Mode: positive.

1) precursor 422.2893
87.0445 (41) C4H7O2+
121.0649 (4)
130.0863 (25) C6H12NO2+
135.0804 (7) C9H11O+
148.0617 (3)
149.0960 (8) C10H13O+
152.0318 (5)
163.1116 (11) C11H15O+
177.1272 (6) C12H17O+
190.1072 (100) C8H16NO4+
191.1428 (2)
204.1243 (6)
219.1741 (4)
227.0833 (2)
233.1898 (28) C16H25O+ (loss of C8H15NO4)
351.2316 (2)
369.2420 (4)
422.2906 (11) C24H40NO5+ (precursor)
Interpretation: Best ion formula, uncertain: C24H40NO5+. Eluted at 5.9 min.

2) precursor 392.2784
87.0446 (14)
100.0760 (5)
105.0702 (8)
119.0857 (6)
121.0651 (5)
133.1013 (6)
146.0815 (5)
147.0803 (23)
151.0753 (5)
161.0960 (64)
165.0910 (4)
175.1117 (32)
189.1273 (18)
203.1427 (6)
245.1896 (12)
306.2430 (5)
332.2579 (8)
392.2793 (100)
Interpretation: Mass differences fit C2H4O2 to 332.2579. Formula candidates: C23H38NO4+ (score 0.77, explains 100%). Under C23H38NO4+: fragments: 332.2579 C21H34NO2+, 306.2430 C19H32NO2+, 245.1896 C17H25O+, 203.1427 C14H19O+, 189.1273 C13H17O+, 175.1117 C12H15O+, 165.0910 C10H13O2+, 161.0960 C11H13O+, 151.0753 C9H11O2+, 147.0803 C10H11O+, 146.0815 C6H12NO3+, 133.1013 C10H13+, 121.0651 C8H9O+, 119.0857 C9H11+, 105.0702 C8H9+, 100.0760 C5H10NO+, 87.0446 C4H7O2+. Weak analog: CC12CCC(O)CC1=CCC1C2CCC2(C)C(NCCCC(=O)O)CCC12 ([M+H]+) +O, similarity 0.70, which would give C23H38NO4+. Eluted at 5.9 min.

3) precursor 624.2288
89.0602 (30) C4H9O2+
117.0548 (11) C5H9O3+
133.0859 (3)
149.0233 (100) C8H5O3+
161.0959 (6) C11H13O+
162.0995 (2)
175.1116 (10) C12H15O+
176.1148 (5)
189.1272 (2)
193.0495 (28) C10H9O4+
237.0756 (9) C12H13O5+
265.0703 (16) C13H13O6+
281.1018 (10) C14H17O6+
309.0966 (36) C15H17O7+
353.1228 (5) C17H21O8+
358.2548 (31)
359.2580 (45) C23H35O3+
473.1442 (12) C24H25O10+ (loss of C5H13NO4)
Interpretation: C29H38NO14+; most likely C29H34O14 as [M+NH4]+. No structure assigned. Eluted at 5.8 min.

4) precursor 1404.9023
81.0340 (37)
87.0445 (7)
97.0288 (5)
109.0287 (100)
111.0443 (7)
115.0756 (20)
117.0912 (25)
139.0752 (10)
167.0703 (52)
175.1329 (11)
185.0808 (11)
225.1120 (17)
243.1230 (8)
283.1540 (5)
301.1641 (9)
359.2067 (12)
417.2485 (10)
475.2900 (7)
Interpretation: By mass alone: 117.0912 C6H13O2+, 115.0756 C6H11O2+, 111.0443 C6H7O2+, 109.0287 C6H5O2+, 97.0288 C5H5O2+, 87.0445 C4H7O2+, 81.0340 C5H5O+. Eluted at 5.9 min.

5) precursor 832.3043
87.0445 (4)
89.0602 (39) C4H9O2+
133.0861 (9) C6H13O3+
149.0233 (100) C8H5O3+
161.0960 (12) C11H13O+
162.0993 (4)
175.1116 (5) C12H15O+
177.1126 (3)
193.0495 (58) C10H9O4+
237.0756 (22) C12H13O5+
281.1019 (32) C14H17O6+
325.1289 (2)
406.2947 (10) C24H40NO4+
407.2981 (13)
473.1442 (34) C24H25O10+
517.1700 (5) C26H29O11+
685.3765 (6)
709.2133 (7)
Interpretation: C40H50NO18+; most likely C40H46O18 as [M+NH4]+. No structure assigned. Eluted at 6.2 min.
Structure candidates for C40H46O18 [M+NH4]+, most likely first: 10% O=C(OCCOCCO)c1ccc(C(=O)OCCOCCOC(=O)c2ccc(C(=O)OCCOCCOC(=O)c3ccc(C(=O)OCCOCCO)cc3)cc2)cc1; 6% O=C(OCCOCCO)c1ccccc1C(=O)OCCOCCOC(=O)c1ccccc1C(=O)OCCOCCOC(=O)c1ccccc1C(=O)OCCOCCO (in silico); 3% O=C(OCCOCCOCCO)c1ccccc1C(=O)OCCOC(=O)c1ccccc1C(=O)OCCOC(=O)c1ccccc1C(=O)OCCOCCOCCO (in silico); 81% none of these

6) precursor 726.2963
87.0446 (100) C4H7O2+
89.0602 (24) C4H9O2+
109.0286 (1)
131.0703 (14) C6H11O3+
133.0859 (8) C6H13O3+
149.0233 (29) C8H5O3+
177.1120 (4) C8H17O4+
193.0495 (15) C10H9O4+
219.1226 (6) C10H19O5+
237.0756 (5) C12H13O5+
279.0860 (3)
281.1018 (6) C14H17O6+
323.1122 (12) C16H19O7+
325.1277 (4) C16H21O7+
367.1387 (1)
411.1652 (2)
473.1440 (6) C24H25O10+
Interpretation: Best ion formula, uncertain: C34H48NO16+. Eluted at 5.9 min.

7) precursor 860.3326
89.0602 (38) C4H9O2+
115.0757 (1)
133.0860 (9) C6H13O3+
149.0233 (100) C8H5O3+
161.0957 (1)
175.1111 (2)
177.1125 (3)
193.0495 (46) C10H9O4+
237.0756 (18) C12H13O5+
263.0911 (1)
281.1018 (25) C14H17O6+
325.1273 (3)
392.2778 (1)
393.2825 (2)
394.2845 (1)
473.1440 (31) C24H25O10+
517.1705 (3)
709.2125 (6)
Interpretation: Best ion formula, uncertain: C42H54NO18+. Eluted at 6.0 min.

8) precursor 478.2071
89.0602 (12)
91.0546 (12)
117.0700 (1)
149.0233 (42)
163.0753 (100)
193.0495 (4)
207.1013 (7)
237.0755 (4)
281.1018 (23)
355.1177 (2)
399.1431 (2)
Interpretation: Formula candidates: C24H32NO9+ (score 0.87, explains 97%). The first would be C24H28O9 as [M+NH4]+. Under C24H32NO9+: assigned ions: 281.1018 C14H17O6+, 207.1013 C12H15O3+, 163.0753 C10H11O2+, 149.0233 C8H5O3+, 91.0546 C7H7+, 89.0602 C4H9O2+. Eluted at 6.1 min.

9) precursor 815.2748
89.0602 (37) C4H9O2+
115.0755 (1)
121.0285 (1)
133.0859 (11) C6H13O3+
149.0233 (100) C8H5O3+
175.0388 (1)
177.1120 (3)
193.0495 (71) C10H9O4+
237.0755 (25) C12H13O5+
263.0914 (2)
281.1017 (26) C14H17O6+
325.1278 (3)
355.2624 (2)
473.1439 (22) C24H25O10+
517.1699 (2)
709.2113 (2)
Interpretation: C40H47O18+; most likely C40H46O18 as [M+H]+. No structure assigned. Eluted at 6.0 min.
Structure candidates for C40H46O18 [M+H]+, most likely first: 13% O=C(OCCOCCO)c1ccc(C(=O)OCCOCCOC(=O)c2ccc(C(=O)OCCOCCOC(=O)c3ccc(C(=O)OCCOCCO)cc3)cc2)cc1; 4% O=C(OCCOCCO)c1ccccc1C(=O)OCCOCCOC(=O)c1ccccc1C(=O)OCCOCCOC(=O)c1ccccc1C(=O)OCCOCCO (in silico); 3% O=C(OCCOCCOCCO)c1ccccc1C(=O)OCCOC(=O)c1ccccc1C(=O)OCCOC(=O)c1ccccc1C(=O)OCCOCCOCCO (in silico); 80% none of these

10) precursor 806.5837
75.0447 (51) C3H7O2+
91.0394 (6) C3H7O3+
97.0652 (24) C6H9O+
99.0808 (35) C6H11O+
101.0965 (6) C6H13O+
113.0599 (37) C6H9O2+
115.0756 (100) C6H11O2+
117.0912 (83) C6H13O2+
131.0704 (6) C6H11O3+
133.0859 (90) C6H13O3+
173.1172 (74) C9H17O3+
175.1328 (26) C9H19O3+
191.1277 (48) C9H19O4+
231.1589 (13) C12H23O4+
233.1746 (7) C12H25O4+
249.1695 (24) C12H25O5+
307.2113 (14) C15H31O6+
365.2526 (6) C18H37O7+
Interpretation: C39H84NO15+; most likely C39H80O15 as [M+NH4]+. No structure assigned. Eluted at 6.1 min.

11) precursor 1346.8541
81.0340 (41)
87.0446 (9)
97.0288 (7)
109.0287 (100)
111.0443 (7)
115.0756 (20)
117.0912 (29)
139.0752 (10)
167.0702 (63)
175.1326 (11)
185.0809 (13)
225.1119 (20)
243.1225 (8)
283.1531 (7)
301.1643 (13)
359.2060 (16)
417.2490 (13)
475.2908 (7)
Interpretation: By mass alone: 117.0912 C6H13O2+, 115.0756 C6H11O2+, 111.0443 C6H7O2+, 109.0287 C6H5O2+, 97.0288 C5H5O2+, 87.0446 C4H7O2+, 81.0340 C5H5O+. Eluted at 5.8 min.

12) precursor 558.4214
81.0704 (1)
87.0448 (1)
97.0652 (2)
99.0808 (8) C6H11O+
101.0964 (5) C6H13O+
115.0756 (17) C6H11O2+
117.0912 (100) C6H13O2+
157.1223 (4)
159.1376 (2)
173.1173 (1)
175.1328 (46) C9H19O3+
233.1745 (18) C12H25O4+
251.1848 (2)
291.2164 (6) C15H31O5+
349.2577 (2)
541.3936 (5) C27H57O10+ (loss of NH3)
Interpretation: Tentatively PPG (9), CC(O)COC(C)COC(C)COC(C)COC(C)COC(C)COC(C)COC(C)COC(C)CO (C27H56O10, [M+NH4]+). Likely class: Organooxygen compounds. Eluted at 5.8 min.
Structure candidates for C27H56O10 [M+NH4]+, most likely first: 67% PPG (9), CC(O)COC(C)COC(C)COC(C)COC(C)COC(C)COC(C)COC(C)COC(C)CO; 33% none of these

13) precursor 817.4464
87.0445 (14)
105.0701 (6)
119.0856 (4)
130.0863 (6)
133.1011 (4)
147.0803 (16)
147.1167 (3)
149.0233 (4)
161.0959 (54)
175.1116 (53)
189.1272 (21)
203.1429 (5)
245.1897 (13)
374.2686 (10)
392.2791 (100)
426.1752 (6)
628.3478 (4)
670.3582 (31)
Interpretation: By mass alone: 130.0863 C6H12NO2+, 105.0701 C8H9+, 87.0445 C4H7O2+. Eluted at 6.1 min.

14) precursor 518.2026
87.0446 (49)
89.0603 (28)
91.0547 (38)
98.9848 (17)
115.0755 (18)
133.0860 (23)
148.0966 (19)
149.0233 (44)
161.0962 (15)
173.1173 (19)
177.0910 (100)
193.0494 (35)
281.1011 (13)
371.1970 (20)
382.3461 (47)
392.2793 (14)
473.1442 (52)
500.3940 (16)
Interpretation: Mass differences fit C2H7N to 473.1442. By mass alone: 173.1173 C9H17O3+, 148.0966 C6H14NO3+, 133.0860 C6H13O3+, 115.0755 C6H11O2+, 91.0547 C7H7+, 89.0603 C4H9O2+, 87.0446 C4H7O2+. Commonly read as 133.0860 (polyethylene glycol unit), 91.0547 (benzyl or tropylium), 89.0603 (polyethylene glycol unit), though other structures fit. Formula candidates: C26H32NO10+ (score 0.45, explains 74%). Eluted at 6.2 min.

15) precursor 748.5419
75.0446 (52) C3H7O2+
91.0395 (6) C3H7O3+
97.0652 (25) C6H9O+
99.0808 (32) C6H11O+
101.0964 (6) C6H13O+
113.0599 (38) C6H9O2+
115.0756 (100) C6H11O2+
117.0912 (80) C6H13O2+
131.0702 (5) C6H11O3+
133.0859 (92) C6H13O3+
173.1171 (74) C9H17O3+
175.1328 (29) C9H19O3+
191.1276 (55) C9H19O4+
231.1589 (14) C12H23O4+
233.1743 (7) C12H25O4+
249.1695 (26) C12H25O5+
307.2112 (16) C15H31O6+
365.2532 (7) C18H37O7+
Interpretation: C36H78NO14+; most likely C36H74O14 as [M+NH4]+. No structure assigned. Eluted at 5.9 min.

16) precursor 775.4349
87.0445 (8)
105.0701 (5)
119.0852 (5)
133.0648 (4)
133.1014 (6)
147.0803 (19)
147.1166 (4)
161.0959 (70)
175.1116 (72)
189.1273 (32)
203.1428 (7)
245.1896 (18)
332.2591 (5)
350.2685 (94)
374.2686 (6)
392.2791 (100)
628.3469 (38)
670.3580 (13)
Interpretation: By mass alone: 133.1014 C10H13+, 105.0701 C8H9+, 87.0445 C4H7O2+. Eluted at 5.9 min.

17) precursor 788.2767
89.0602 (35) C4H9O2+
115.0752 (1)
133.0859 (14) C6H13O3+
149.0232 (100) C8H5O3+
177.1121 (2)
193.0495 (86) C10H9O4+
237.0755 (35) C12H13O5+
263.0912 (2)
281.1017 (61) C14H17O6+
325.1277 (2)
429.1178 (5) C22H21O9+
473.1438 (22) C24H25O10+
517.1700 (6) C26H29O11+
665.1849 (1)
709.2138 (1)
Interpretation: C38H46NO17+; most likely C38H42O17 as [M+NH4]+. No structure assigned. Eluted at 6.0 min.

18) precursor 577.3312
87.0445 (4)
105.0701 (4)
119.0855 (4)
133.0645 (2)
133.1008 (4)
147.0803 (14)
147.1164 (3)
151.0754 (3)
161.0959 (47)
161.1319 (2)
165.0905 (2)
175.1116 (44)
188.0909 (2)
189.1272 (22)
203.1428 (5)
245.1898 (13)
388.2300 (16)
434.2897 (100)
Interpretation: Formula candidates: C31H49N2O6S+ (score 0.19, explains 100%). Eluted at 5.7 min.

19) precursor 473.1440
87.0445 (1)
89.0602 (29) C4H9O2+
121.0285 (1)
133.0859 (8) C6H13O3+
149.0233 (100) C8H5O3+
177.1122 (2)
193.0495 (88) C10H9O4+
237.0756 (24) C12H13O5+
281.1017 (17) C14H17O6+ (loss of C10H8O4)
284.1697 (1)
325.1283 (1)
398.2743 (1)
455.2958 (2)
473.1448 (10) C24H25O10+ (precursor)
Interpretation: Best ion formula, uncertain: C24H25O10+. Eluted at 6.2 min.

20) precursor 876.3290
89.0602 (55) C4H9O2+
115.0756 (3)
117.0546 (2)
133.0860 (26) C6H13O3+
149.0233 (100) C8H5O3+
175.0389 (3)
177.1120 (3)
193.0495 (69) C10H9O4+
237.0756 (26) C12H13O5+
263.0912 (4)
281.1018 (41) C14H17O6+
325.1277 (6) C16H21O7+
414.2986 (2)
429.1175 (2)
473.1436 (20) C24H25O10+
517.1700 (11) C26H29O11+
561.1957 (2)
709.2106 (2)
Interpretation: C42H54NO19+; most likely C42H50O19 as [M+NH4]+. No structure assigned. Eluted at 6.0 min.
Structure candidates for C42H50O19 [M+NH4]+, most likely first: 15% O=C(OCCOCCO)c1ccccc1C(=O)OCCOCCOC(=O)c1ccccc1C(=O)OCCOCCOC(=O)c1ccccc1C(=O)OCCOCCOCCO (in silico); 85% none of these

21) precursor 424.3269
81.0704 (12) C6H9+
87.0446 (5) C4H7O2+
97.0652 (7) C6H9O+
99.0809 (39) C6H11O+
101.0965 (11) C6H13O+
115.0756 (34) C6H11O2+
117.0912 (21) C6H13O2+
133.0858 (3)
157.1223 (100) C9H17O2+
161.0959 (4) C11H13O+
175.1118 (3)
175.1330 (9) C9H19O3+
215.1641 (11) C12H23O3+
233.1746 (4)
335.2367 (3)
353.2474 (7)
371.2578 (11)
407.2995 (15) C21H43O7+ (loss of NH3)
Interpretation: Tentatively C=CCOCC(C)OCC(C)OCC(C)OCC(C)OCC(C)OCC(C)O (C21H42O7, [M+NH4]+). Likely class: Organooxygen compounds. Eluted at 6.2 min.
Structure candidates for C21H42O7 [M+NH4]+, most likely first: 61% C=CCOCC(C)OCC(C)OCC(C)OCC(C)OCC(C)OCC(C)O; 39% none of these

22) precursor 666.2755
87.0446 (100) C4H7O2+
89.0602 (17) C4H9O2+
109.0289 (1)
131.0703 (22) C6H11O3+
133.0860 (2)
149.0233 (57) C8H5O3+
193.0495 (14) C10H9O4+
237.0755 (7) C12H13O5+
279.0861 (8) C14H15O6+
281.1017 (7) C14H17O6+
323.1122 (19) C16H19O7+
325.1279 (1)
367.1389 (2)
473.1440 (14) C24H25O10+ (loss of C8H19NO4)
559.1834 (1)
666.2721 (4) C32H44NO14+ (precursor)
Interpretation: C32H44NO14+; most likely C32H40O14 as [M+NH4]+. No structure assigned. Eluted at 5.9 min.
Structure candidates for C32H40O14 [M+NH4]+, most likely first: 38% O=C1OCCOCCOCCOCCOC(=O)c2ccccc2C(=O)OCCOCCOCCOCCOC(=O)c2ccccc21; 62% none of these

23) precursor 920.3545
87.0446 (1)
89.0602 (57) C4H9O2+
115.0755 (3)
121.0286 (1)
133.0859 (24) C6H13O3+
149.0233 (100) C8H5O3+
175.0389 (3)
177.1121 (5) C8H17O4+
193.0495 (57) C10H9O4+
237.0755 (23) C12H13O5+
263.0914 (3)
281.1017 (32) C14H17O6+
325.1277 (6) C16H21O7+
369.1537 (1)
473.1439 (18) C24H25O10+
517.1701 (4)
561.1962 (4) C28H33O12+
797.2631 (1)
Interpretation: C44H58NO20+; most likely C44H54O20 as [M+NH4]+. No structure assigned. Likely class: Benzene and substituted derivatives. Eluted at 6.1 min.

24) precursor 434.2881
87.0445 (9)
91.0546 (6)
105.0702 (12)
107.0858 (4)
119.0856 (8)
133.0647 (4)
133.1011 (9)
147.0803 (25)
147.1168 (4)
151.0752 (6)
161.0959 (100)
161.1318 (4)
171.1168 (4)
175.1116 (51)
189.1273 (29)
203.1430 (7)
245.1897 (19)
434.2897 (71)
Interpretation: By mass alone: 133.1011 C10H13+, 119.0856 C9H11+, 105.0702 C8H9+, 91.0546 C7H7+, 87.0445 C4H7O2+. Formula candidates: C25H40NO5+ (score 0.45, explains 100%). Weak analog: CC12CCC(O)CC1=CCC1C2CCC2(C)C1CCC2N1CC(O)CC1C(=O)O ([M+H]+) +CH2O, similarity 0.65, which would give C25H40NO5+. Eluted at 5.8 min.

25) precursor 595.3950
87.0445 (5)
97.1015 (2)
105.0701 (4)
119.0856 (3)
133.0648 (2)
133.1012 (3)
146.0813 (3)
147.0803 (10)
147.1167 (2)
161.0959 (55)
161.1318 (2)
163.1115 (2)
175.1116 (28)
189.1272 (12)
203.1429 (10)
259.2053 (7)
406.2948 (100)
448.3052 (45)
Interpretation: By mass alone: 87.0445 C4H7O2+. Formula candidates: C32H55N2O8+ (score 0.37, explains 100%). Eluted at 5.9 min.

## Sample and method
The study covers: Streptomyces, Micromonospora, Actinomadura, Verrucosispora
Instrument: Q Exactive
Sample: extract: ethyl acetate; method: Q Exactive, C18, positive mode; strain: PTE-017; time: 7 days; material: bacterial culture crude extract; medium: medium A1
Project: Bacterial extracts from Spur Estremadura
